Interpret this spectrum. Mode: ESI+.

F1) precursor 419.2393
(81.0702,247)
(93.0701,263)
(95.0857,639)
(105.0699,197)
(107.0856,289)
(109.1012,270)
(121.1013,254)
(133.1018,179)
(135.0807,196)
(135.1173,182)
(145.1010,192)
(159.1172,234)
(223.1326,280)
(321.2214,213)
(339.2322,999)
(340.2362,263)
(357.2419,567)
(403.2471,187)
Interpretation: Small ions: 159.1172 C12H15+, 145.1010 C11H13+, 135.1173 C10H15+, 109.1012 C8H13+, 107.0856 C8H11+, 105.0699 C8H9+, 95.0857 C7H11+, 93.0701 C7H9+, 81.0702 C6H9+. It comes off at 4.4 min.

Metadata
Organism: Rattus norvegicus
MS platform: Q Exactive
Material: feces
Project: ONR RatStudy
